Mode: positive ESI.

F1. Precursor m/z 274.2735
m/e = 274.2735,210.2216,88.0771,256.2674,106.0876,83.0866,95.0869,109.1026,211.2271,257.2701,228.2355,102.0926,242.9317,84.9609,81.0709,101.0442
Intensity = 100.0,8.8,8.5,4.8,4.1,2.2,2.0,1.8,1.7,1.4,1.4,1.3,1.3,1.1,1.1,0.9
label = C16H36NO2+ (precursor),C14H28N+ (C2H8O2 lost),-,-,-,C6H11+,C7H11+,C8H13+,-,-,C14H30NO+ (C2H6O lost),-,-,-,C6H9+,-
Result: Ion formula probably C16H36NO2+. This scan alone may not settle the call. tR 7.5 min.

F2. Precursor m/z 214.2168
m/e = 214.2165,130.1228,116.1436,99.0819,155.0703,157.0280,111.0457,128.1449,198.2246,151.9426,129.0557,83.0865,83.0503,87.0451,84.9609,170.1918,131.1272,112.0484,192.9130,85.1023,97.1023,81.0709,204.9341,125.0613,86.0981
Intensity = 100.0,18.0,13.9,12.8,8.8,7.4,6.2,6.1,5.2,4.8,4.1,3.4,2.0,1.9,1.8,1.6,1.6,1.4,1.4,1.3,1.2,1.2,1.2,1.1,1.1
label = C13H28NO+ (precursor),C7H16NO+ (C6H12 lost),C7H18N+ (C6H10O lost),C6H11O+,-,-,-,C8H18N+ (C5H10O lost),-,-,-,C6H11+,C5H7O+,-,-,C11H24N+ (C2H4O lost),-,-,-,C6H13+,C7H13+,C6H9+,-,-,C5H12N+
Result: Likely formula C13H27NO ([M+H]+, ion C13H28NO+). This scan alone may not settle the call. tR 7.5 min.

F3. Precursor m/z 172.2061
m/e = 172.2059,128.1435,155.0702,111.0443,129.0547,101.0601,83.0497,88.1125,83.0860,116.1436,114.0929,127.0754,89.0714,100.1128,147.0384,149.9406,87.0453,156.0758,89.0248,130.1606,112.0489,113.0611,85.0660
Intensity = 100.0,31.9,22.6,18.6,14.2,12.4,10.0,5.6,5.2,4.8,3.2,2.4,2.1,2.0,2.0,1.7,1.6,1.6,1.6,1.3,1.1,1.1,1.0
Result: Ion formula probably C11H26N+. This spectrum alone may not be enough to confirm it. tR 7.5 min.

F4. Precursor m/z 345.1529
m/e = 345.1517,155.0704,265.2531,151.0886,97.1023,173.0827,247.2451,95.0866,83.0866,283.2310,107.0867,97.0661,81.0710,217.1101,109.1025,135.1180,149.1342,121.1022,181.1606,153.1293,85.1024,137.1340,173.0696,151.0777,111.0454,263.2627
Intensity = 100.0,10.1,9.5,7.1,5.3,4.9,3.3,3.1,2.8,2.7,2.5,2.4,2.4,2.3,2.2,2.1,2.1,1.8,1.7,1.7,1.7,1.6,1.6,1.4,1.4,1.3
label = C14H26NaO8+ (precursor),C8H11O3+,-,-,C7H13+,C8H13O4+,-,C7H11+,C6H11+,-,C8H11+,C6H9O+,C6H9+,C10H17O5+,C8H13+,C10H15+,C11H17+,C9H13+,C12H21O+,C10H17O+,C6H13+,C10H17+,-,-,C6H7O2+,-
Result: [M+Na]+ of C14H26O8; best candidate, uncertain: bis[2-(2-hydroxyethoxy)ethyl] hexanedioate, O=C(CCCCC(=O)OCCOCCO)OCCOCCO. Another ion of the same compound would help confirm this. tR 7.5 min.

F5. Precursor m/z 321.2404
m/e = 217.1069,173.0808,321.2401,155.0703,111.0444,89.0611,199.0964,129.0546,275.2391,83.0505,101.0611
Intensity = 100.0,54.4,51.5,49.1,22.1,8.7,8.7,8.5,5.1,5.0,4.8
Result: Ion formula probably C18H34NaO3+. This scan alone may not settle the call. Much of the strong signal is not assigned to this ion. tR 7.5 min.

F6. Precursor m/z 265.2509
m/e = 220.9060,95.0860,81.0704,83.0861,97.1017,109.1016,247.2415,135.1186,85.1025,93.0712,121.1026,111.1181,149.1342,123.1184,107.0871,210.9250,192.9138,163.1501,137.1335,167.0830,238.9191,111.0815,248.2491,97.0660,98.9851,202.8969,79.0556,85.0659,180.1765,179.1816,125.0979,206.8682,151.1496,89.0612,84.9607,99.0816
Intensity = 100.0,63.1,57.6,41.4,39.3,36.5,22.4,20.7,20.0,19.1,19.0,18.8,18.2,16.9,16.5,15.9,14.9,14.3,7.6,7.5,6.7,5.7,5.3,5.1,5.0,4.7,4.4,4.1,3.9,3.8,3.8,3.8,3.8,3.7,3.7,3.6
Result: Neutral losses: H2O to 247.2415. By mass alone: 97.1017 C7H13+, 95.0860 C7H11+, 85.1025 C6H13+, 83.0861 C6H11+, 81.0704 C6H9+. tR 7.5 min.

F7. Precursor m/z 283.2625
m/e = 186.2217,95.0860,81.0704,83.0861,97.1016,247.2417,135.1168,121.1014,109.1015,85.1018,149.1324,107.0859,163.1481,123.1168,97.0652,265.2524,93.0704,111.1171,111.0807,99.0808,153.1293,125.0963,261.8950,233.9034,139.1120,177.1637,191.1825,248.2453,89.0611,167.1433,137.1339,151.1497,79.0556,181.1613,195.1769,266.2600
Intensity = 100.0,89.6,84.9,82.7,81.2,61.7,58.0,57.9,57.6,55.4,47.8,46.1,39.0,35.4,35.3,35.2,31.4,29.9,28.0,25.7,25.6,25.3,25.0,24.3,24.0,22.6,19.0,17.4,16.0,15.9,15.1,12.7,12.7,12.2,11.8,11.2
label = -,C7H11+,C6H9+,C6H11+,C7H13+,C18H31+ (2 H2O lost),C10H15+,C9H13+,C8H13+,C6H13+,C11H17+,C8H11+,-,C9H15+,C6H9O+,C18H33O+ (H2O lost),C7H9+,C8H15+,C7H11O+,C6H11O+,C10H17O+,C8H13O+,-,-,C9H15O+,-,-,-,-,C11H19O+,C10H17+,C11H19+,C6H7+,C12H21O+,C13H23O+ (C5H12O lost),-
Result: Ion formula probably C18H35O2+. This scan alone may not settle the call. tR 7.5 min.

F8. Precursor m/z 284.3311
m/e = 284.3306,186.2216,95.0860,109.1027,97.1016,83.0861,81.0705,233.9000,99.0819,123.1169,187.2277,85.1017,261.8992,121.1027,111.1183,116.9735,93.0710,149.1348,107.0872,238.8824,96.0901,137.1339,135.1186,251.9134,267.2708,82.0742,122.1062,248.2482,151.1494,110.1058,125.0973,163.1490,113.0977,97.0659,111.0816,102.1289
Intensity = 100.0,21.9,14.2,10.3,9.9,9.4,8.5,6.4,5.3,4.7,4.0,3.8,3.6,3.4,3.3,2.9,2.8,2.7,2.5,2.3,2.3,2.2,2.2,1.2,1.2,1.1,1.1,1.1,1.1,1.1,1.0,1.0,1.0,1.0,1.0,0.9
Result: Tentative formulas, best first: C19H42N+ (68% of fragment height). Assuming C19H42N+: assigned ions: 186.2216 C12H28N+, 111.1183 C8H15+, 102.1289 C6H16N+, 97.1016 C7H13+, 85.1017 C6H13+, 83.0861 C6H11+. tR 7.5 min.

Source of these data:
Instrument: Q Exactive
Study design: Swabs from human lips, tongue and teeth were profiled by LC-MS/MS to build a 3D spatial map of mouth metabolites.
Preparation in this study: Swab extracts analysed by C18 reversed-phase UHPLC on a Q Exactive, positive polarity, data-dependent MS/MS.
Run type: standard
Method: C18 RP-UHPLC, Q Exactive, positive mode
Title: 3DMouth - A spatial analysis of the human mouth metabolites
Tags: Human, Swab, Mouth, Teeth
